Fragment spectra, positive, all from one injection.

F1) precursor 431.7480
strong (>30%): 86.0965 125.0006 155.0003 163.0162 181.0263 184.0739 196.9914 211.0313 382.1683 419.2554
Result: Fragments with one fitting formula: 86.0965 C5H12N+. RT 686 s.

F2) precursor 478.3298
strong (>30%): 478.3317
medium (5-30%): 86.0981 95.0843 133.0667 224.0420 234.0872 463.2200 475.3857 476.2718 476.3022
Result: Tentative composition C24H49NO6P+. This scan alone may not settle the call. RT 691 s.

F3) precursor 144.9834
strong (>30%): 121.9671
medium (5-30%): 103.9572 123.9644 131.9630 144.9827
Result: Tentative composition C5H2N2NaS+. The call may need more than this one scan. Some main peaks are unassigned, so the spectrum may be mixed. RT 696 s.

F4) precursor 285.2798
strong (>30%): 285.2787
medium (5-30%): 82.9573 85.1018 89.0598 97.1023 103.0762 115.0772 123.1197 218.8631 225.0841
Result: Fragments with one fitting formula: 103.0762 C5H11O2+, 97.1023 C7H13+, 89.0598 C4H9O2+, 85.1018 C6H13+. Possible markers: 89.0598 (polyethylene glycol unit). RT 697 s.

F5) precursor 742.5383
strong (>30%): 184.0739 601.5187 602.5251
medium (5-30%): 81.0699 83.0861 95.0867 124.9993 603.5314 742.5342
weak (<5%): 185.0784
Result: Composition C41H77NO8P+; not identified further. RT 699 s.

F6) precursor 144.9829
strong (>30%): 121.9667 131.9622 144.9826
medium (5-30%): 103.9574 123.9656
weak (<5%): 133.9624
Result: Tentative composition C5H2N2NaS+. The call may need more than this one scan. Some main peaks are unassigned, so the spectrum may be mixed. RT 700 s.

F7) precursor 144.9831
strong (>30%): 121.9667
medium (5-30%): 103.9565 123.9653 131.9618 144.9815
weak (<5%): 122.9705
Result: Tentative composition C5H2N2NaS+. The call may need more than this one scan. Some main peaks are unassigned, so the spectrum may be mixed. RT 701 s.

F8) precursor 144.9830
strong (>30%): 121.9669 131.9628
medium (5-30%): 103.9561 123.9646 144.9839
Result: Tentative composition C5H2N2NaS+. The call may need more than this one scan. Some main peaks are unassigned, so the spectrum may be mixed. RT 702 s.

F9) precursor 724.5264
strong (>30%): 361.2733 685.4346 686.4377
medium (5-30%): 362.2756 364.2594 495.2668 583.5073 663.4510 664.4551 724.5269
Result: Composition C41H75NO7P+; not identified further. Some main peaks are unassigned, so the spectrum may be mixed. RT 704 s.

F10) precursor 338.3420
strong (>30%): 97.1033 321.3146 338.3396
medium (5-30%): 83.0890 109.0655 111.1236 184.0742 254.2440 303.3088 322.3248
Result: Fragments with one fitting formula: 109.0655 C7H9O+. RT 706 s.

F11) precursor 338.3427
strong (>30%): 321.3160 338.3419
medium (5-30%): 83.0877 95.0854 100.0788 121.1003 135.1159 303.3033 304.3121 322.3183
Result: Tentatively the lipid FA 22:1 amide (C22H43NO, [M+H]+). RT 709 s.

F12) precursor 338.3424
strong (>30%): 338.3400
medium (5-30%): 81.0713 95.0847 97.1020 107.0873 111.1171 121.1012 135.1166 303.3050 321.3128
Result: Fragments with one fitting formula: 111.1171 C8H15+, 97.1020 C7H13+. RT 710 s.

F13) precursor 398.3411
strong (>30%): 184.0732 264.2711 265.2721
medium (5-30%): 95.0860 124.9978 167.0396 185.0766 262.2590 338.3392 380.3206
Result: Fragments with one fitting formula: 95.0860 C7H11+. RT 713 s.

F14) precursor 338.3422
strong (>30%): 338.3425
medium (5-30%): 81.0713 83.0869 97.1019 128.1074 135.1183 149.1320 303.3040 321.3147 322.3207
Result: Composition C22H44NO+; not identified further. This scan alone may not settle the call. Estimated probability 0.96. RT 715 s.
Fragment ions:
  m/z 81.0713 C6H9+
  m/z 83.0869 C6H11+
  m/z 97.1019 C7H13+
  m/z 128.1074 C7H14NO+
  m/z 135.1183 C10H15+
  m/z 338.3425 C22H44NO+ precursor

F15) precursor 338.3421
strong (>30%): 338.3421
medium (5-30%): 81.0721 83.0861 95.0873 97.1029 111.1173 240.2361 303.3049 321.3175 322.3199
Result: Likely the lipid FA 22:1 amide (C22H43NO, [M+H]+). RT 716 s.

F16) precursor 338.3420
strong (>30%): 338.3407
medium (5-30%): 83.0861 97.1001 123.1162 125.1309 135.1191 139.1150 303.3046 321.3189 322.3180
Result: Fragments with one fitting formula: 83.0861 C6H11+. RT 717 s.

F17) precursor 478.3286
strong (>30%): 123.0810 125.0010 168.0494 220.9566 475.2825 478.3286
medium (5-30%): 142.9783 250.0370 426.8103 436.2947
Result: Tentative composition C24H49NO6P+. This scan alone may not settle the call. RT 722 s.

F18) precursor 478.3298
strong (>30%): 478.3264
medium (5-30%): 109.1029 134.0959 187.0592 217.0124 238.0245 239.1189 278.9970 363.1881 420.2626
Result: Tentative composition C24H49NO6P+. RT 723 s.

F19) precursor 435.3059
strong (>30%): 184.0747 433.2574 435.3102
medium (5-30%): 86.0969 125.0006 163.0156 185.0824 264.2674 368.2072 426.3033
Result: Fragments with one fitting formula: 86.0969 C5H12N+. RT 728 s.

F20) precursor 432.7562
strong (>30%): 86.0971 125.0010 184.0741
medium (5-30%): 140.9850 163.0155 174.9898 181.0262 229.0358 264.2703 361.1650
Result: Fragments with one fitting formula: 86.0971 C5H12N+. RT 733 s.

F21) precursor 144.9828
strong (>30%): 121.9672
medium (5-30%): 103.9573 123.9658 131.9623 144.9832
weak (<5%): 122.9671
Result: Likely inorganic or metal-containing ion. Estimated probability 0.80. RT 734 s.

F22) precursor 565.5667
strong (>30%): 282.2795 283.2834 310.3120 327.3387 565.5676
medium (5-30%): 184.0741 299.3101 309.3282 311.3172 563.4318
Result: C36H73N2O2+; most likely C36H72N2O2 as [M+H]+. No structure assigned. RT 736 s.

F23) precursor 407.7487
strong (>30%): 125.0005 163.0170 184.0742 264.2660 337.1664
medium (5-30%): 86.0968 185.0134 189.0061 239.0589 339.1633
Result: Fragments with one fitting formula: 86.0968 C5H12N+. RT 738 s.

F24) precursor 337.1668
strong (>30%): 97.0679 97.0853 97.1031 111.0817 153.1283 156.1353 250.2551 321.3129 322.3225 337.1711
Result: Fragments with one fitting formula: 153.1283 C10H17O+, 111.0817 C7H11O+. RT 742 s.

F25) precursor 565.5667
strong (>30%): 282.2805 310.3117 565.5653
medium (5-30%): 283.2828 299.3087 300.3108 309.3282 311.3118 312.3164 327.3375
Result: Tentative formulas, best first: C36H73N2O2+ (score 0.65, explains 49%). Top candidate: [M+H]+ of C36H72N2O2. Under C36H73N2O2+: peaks explained: 310.3117 C20H40NO+, 309.3282 C20H41N2+, 299.3087 C18H39N2O+, 282.2805 C18H36NO+. RT 743 s.

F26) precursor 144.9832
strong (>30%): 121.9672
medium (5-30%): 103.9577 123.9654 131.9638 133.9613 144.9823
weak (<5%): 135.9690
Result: Likely inorganic or metal-containing ion. Estimated probability 0.80. RT 747 s.

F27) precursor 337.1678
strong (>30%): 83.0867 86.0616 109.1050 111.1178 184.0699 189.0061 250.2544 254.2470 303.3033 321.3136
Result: Fragments with one fitting formula: 111.1178 C8H15+. RT 748 s.

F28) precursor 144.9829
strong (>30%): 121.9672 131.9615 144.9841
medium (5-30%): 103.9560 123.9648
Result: Likely inorganic or metal-containing ion. Estimated probability 0.80. RT 749 s.

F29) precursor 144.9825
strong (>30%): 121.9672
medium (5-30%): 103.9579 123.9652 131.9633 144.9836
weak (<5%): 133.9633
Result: Likely inorganic or metal-containing ion. This scan alone may not settle the call. Estimated probability 0.68. RT 750 s.

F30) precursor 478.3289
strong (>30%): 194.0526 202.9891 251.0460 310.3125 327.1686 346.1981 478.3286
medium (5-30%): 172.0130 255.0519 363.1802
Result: Tentative composition C24H49NO6P+. This scan alone may not settle the call. RT 755 s.

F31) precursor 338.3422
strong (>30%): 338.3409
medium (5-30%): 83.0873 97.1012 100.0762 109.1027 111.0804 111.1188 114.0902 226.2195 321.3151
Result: Fragments with one fitting formula: 100.0762 C5H10NO+, 97.1012 C7H13+. RT 756 s.

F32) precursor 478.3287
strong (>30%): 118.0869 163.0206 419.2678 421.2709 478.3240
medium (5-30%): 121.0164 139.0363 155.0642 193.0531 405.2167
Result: Tentative composition C24H49NO6P+. This scan alone may not settle the call. RT 756 s.

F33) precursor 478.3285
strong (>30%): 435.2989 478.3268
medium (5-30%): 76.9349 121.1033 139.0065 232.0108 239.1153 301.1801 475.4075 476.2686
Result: Tentative composition C24H49NO6P+. This scan alone may not settle the call. RT 757 s.

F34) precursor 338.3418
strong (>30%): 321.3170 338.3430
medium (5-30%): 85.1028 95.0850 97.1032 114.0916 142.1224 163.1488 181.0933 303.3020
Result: C22H44NO+; most likely C22H43NO as [M+H]+. No structure assigned. RT 758 s.

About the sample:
Sample origin: Mus musculus
Mass spectrometer: maXis 4G
Run details: material: portal vein blood plasma; extract: methanol; dose: undiluted; setting: specific-pathogen-free
Project: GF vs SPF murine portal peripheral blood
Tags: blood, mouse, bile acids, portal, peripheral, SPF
